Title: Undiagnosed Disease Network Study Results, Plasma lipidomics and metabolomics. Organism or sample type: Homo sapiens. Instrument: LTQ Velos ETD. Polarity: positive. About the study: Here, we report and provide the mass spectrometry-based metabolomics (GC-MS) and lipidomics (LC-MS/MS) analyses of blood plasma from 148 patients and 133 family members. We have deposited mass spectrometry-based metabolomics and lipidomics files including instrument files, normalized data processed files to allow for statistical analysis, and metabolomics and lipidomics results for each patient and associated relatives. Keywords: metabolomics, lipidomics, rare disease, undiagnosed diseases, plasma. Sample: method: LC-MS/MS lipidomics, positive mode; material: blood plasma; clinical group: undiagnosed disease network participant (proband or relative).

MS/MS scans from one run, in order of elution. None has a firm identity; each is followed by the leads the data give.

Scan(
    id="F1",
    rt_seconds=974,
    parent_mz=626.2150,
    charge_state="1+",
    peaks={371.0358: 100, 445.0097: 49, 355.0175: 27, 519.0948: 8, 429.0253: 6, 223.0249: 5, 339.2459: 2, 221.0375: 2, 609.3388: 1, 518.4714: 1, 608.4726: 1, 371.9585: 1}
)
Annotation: Reads as siloxane background ion. A better scan would help confirm this.

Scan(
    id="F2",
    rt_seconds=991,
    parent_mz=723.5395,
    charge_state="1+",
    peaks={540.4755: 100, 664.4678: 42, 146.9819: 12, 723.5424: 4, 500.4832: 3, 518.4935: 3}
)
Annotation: Tentatively the lipid SM 34:2;O2 (C39H77N2O6P, [M+Na]+).

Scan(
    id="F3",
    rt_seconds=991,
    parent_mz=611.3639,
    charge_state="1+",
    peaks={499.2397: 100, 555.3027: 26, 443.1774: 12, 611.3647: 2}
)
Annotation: Ion formula probably C40H52O3P+. Likely class: Benzene and substituted derivatives.
Structure candidates for C40H51O3P [M+H]+, most likely first: CC(C)(C)c1ccc(OP(Oc2ccc(-c3ccccc3)cc2)Oc2ccc(C(C)(C)C)cc2C(C)(C)C)c(C(C)(C)C)c1 (in silico), p=0.10; something else, p=0.90

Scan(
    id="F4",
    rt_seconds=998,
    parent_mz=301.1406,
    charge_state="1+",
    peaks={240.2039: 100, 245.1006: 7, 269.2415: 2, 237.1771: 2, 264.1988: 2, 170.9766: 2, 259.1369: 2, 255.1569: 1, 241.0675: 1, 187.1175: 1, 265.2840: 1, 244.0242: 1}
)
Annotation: Composition C16H22NaO4+; not identified further. This ion alone may not settle the call. Much of the strong signal is not assigned to this ion.

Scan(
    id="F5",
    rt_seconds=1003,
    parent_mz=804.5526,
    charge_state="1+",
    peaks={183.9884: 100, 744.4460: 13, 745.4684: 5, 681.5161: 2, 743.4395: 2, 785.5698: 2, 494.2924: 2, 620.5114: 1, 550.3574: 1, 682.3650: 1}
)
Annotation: Ion formula probably C46H79NO8P+. A better scan would help confirm this.

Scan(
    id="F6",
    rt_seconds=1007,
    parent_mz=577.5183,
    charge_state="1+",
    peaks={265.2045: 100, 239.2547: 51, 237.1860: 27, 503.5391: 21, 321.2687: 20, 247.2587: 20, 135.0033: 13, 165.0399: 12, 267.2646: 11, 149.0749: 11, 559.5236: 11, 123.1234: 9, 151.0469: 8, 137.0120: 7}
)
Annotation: Composition C37H69O4+; not identified further. A better scan would help confirm this. Much of the strong signal is not assigned to this ion.

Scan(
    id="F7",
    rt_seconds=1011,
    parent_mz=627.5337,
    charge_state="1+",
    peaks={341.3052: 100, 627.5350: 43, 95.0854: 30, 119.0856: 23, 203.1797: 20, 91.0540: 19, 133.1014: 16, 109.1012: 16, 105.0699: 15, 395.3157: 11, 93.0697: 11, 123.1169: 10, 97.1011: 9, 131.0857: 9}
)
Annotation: Ion formula probably C41H71O4+.

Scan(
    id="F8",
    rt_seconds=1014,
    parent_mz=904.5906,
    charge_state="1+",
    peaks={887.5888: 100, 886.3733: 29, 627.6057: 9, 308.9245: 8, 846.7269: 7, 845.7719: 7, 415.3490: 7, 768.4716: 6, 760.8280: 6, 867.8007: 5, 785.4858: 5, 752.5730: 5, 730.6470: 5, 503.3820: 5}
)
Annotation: Ion formula probably C47H87NO13P+.

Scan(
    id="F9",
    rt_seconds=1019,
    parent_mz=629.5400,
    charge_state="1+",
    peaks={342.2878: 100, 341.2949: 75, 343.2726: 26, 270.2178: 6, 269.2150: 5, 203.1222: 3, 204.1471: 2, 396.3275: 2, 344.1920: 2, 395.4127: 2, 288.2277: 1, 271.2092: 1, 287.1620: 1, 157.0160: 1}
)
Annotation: Ion formula probably C41H71O4+. The selected precursor is its M+2 isotope peak.

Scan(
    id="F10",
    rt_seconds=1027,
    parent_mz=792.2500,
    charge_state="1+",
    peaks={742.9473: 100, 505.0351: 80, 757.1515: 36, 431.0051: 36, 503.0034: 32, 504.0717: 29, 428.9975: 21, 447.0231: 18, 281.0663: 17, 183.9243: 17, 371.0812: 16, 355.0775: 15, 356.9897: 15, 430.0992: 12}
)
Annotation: Reads as siloxane background ion. A better scan would help confirm this.

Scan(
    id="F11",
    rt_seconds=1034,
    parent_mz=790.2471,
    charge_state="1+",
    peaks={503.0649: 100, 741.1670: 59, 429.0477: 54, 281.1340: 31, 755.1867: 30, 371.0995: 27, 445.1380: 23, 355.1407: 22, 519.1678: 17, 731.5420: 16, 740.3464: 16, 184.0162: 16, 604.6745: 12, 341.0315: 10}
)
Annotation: Reads as siloxane background ion. A better scan would help confirm this.

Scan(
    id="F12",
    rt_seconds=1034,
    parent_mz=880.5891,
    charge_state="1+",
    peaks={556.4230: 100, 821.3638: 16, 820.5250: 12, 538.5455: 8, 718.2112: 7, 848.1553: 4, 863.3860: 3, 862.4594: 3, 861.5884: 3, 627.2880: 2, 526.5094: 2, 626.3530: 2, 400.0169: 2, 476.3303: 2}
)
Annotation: Ion formula probably C45H87NO13P+. A better scan would help confirm this.

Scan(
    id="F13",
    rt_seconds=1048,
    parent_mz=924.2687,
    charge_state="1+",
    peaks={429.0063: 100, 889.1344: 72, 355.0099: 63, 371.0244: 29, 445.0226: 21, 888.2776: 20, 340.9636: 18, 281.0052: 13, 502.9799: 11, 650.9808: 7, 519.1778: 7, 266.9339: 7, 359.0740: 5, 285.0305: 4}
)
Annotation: Reads as siloxane background ion. A better scan would help confirm this.

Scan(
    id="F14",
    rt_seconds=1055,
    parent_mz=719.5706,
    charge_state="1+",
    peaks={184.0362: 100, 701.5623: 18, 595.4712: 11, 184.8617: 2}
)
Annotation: Tentatively the lipid SM 34:1;O3 (C39H79N2O7P, [M+H]+). A better scan would help confirm this.

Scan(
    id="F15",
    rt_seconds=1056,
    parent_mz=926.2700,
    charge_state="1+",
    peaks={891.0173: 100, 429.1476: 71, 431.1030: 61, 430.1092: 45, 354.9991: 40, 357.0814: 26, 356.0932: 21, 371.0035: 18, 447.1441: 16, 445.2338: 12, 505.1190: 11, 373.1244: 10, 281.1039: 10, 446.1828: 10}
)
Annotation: Reads as siloxane background ion. A better scan would help confirm this.

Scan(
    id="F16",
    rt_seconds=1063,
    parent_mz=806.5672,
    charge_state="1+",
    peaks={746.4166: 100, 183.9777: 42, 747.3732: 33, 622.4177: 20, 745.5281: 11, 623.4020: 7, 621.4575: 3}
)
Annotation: Ion formula probably C46H81NO8P+. A better scan would help confirm this. Much of the strong signal is not assigned to this ion.

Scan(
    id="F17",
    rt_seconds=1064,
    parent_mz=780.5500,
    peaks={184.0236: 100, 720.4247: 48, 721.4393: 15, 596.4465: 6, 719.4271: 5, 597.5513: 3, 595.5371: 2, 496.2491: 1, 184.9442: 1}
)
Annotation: Tentatively the lipid PC 36:5 (C44H78NO8P, [M+H]+). A better scan would help confirm this.

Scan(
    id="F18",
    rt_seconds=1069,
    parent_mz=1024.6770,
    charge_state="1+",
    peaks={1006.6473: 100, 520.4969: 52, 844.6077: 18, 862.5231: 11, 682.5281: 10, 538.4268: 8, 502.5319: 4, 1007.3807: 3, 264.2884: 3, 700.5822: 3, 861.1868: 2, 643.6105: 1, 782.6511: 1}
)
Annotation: Ion formula probably C52H98NO18+. A better scan would help confirm this.
Structure candidates for C52H97NO18 [M+H]+, most likely first: CCCCCCCCCCCCCC=CC(O)C(COC1OC(CO)C(OC2OC(CO)C(OC3OC(CO)C(O)C(O)C3O)C(O)C2O)C(O)C1O)NC(=O)CCCCCCCCCCCCCCC, p=0.23; something else, p=0.77

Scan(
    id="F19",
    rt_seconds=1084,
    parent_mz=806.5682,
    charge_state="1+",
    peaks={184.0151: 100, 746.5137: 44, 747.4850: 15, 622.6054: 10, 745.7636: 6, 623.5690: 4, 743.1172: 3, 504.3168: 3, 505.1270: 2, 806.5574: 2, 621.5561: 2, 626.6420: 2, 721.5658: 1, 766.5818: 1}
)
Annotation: Ion C46H81NO8P+, likely [M+H]+ of C46H80NO8P; structure open. A better scan would help confirm this.

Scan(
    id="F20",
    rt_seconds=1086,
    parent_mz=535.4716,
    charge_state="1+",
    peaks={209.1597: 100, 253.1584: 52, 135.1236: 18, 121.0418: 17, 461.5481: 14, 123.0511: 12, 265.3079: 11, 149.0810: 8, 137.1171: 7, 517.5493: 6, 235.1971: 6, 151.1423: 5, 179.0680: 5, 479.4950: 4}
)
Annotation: Ion formula probably C34H63O4+. A better scan would help confirm this. Much of the strong signal is not assigned to this ion.

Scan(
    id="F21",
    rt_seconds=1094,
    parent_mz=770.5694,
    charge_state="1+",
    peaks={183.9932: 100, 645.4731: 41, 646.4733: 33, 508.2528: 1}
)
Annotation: Composition C43H81NO8P+; not identified further. A better scan would help confirm this.

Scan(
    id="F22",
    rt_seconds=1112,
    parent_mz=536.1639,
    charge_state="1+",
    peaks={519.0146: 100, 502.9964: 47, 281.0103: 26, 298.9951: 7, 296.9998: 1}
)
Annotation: Reads as siloxane background ion. A better scan would help confirm this.

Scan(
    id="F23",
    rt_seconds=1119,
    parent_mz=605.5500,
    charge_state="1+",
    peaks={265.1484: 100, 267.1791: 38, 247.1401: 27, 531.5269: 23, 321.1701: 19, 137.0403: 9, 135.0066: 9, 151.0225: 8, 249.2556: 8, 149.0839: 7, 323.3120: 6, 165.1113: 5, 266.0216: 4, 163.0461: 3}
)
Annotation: Composition C39H73O4+; not identified further. A better scan would help confirm this. Much of the strong signal is not assigned to this ion.

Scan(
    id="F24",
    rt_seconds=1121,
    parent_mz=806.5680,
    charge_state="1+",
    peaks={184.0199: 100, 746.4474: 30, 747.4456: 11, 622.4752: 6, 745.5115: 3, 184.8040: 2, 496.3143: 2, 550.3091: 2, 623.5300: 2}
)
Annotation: Ion formula probably C46H81NO8P+. A better scan would help confirm this.

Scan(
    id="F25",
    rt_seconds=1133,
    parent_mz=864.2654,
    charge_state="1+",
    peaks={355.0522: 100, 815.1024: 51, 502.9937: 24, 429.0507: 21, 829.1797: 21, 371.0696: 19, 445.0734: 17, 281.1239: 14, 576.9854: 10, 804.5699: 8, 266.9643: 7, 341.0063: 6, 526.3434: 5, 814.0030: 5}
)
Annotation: Reads as siloxane background ion. A better scan would help confirm this.

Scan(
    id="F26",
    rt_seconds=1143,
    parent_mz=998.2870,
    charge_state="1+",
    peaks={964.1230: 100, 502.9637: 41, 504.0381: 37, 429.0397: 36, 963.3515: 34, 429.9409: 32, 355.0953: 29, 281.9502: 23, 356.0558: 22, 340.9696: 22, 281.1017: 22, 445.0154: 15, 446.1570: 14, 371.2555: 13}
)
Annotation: Reads as siloxane background ion. A better scan would help confirm this.

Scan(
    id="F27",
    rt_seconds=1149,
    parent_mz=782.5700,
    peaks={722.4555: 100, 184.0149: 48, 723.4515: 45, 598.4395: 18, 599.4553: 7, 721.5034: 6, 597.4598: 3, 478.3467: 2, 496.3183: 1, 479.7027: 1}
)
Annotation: Ion formula probably C44H81NO8P+. A better scan would help confirm this. Much of the strong signal is not assigned to this ion.

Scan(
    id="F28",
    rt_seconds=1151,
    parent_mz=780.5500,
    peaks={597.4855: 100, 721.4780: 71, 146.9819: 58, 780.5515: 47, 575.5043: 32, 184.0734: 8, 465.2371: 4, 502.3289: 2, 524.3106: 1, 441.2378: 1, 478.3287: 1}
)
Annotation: Peaks explained: 721.4780 C39H71NaO8P+, 575.5043 C37H67O4+, 146.9819 C2H5NaO4P+. Ion C42H80NNaO8P+, likely [M+Na]+ of C42H80NO8P; structure open. Likely class: Glycerophospholipids.

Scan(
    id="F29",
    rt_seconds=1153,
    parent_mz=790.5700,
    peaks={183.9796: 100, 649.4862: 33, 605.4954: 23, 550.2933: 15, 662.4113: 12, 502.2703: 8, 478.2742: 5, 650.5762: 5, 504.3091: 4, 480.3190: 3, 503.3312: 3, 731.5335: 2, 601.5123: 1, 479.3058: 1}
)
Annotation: Ion formula probably C46H81NO7P+. A better scan would help confirm this.
